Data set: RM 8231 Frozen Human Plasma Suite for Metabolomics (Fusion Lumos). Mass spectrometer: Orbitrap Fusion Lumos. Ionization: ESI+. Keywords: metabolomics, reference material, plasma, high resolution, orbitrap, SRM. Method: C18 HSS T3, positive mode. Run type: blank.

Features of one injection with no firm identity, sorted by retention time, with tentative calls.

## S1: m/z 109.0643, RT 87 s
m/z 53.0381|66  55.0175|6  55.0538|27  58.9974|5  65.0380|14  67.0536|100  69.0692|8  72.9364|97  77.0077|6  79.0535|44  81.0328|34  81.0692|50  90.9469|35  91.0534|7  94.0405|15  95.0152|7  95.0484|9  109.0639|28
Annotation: Ion C7H9O+, likely [M+H]+ of C7H8O; structure open.
Annotated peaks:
  109.0639 precursor
  95.0484 C6H7O+
  94.0405 C6H6O+•
  91.0534 C7H7+
  81.0692 C6H9+
  81.0328 C5H5O+
  79.0535 C6H7+
  67.0536 C5H7+
  65.0380 C5H5+
  55.0538 C4H7+
  55.0175 C3H3O+
  53.0381 C4H5+

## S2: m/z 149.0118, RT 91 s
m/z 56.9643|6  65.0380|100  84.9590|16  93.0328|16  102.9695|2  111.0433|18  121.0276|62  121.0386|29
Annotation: No confident match or formula.

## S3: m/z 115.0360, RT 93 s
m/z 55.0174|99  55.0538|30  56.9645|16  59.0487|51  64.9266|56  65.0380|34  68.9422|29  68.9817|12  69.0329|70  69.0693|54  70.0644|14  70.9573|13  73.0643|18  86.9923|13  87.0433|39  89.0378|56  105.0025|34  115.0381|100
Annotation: By mass alone: 59.0487 C3H7O+.

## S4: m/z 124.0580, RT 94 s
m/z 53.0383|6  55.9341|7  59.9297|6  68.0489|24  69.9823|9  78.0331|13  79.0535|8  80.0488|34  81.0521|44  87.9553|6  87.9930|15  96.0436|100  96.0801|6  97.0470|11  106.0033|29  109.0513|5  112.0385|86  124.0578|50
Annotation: The ion is C6H7N2O+. What was isolated is the M+1 isotope of that ion.

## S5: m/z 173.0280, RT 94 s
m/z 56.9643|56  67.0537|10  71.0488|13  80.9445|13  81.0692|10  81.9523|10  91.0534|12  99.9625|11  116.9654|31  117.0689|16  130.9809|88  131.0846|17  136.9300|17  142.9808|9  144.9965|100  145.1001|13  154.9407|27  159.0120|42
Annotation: Likely inorganic or metal-containing ion. This scan alone may not settle the call.

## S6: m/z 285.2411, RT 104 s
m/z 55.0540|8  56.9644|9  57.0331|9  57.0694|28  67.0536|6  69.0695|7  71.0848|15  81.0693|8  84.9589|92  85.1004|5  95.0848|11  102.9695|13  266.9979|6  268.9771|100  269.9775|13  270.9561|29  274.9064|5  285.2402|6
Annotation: The ion is C17H33O3+. This scan alone may not settle the call. Some main peaks are unassigned, so the spectrum may be mixed.

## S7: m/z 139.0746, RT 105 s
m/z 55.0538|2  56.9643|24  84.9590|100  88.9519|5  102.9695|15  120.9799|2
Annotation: Best ion formula, uncertain: C8H11O2+. Some main peaks are unassigned, so the spectrum may be mixed.

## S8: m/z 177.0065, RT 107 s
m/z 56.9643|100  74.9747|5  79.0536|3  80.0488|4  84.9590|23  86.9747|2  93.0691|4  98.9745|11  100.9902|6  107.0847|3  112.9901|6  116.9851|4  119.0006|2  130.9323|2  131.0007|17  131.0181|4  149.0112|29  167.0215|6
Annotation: Reads as calcium adduct ion (CaC4H9O5+).
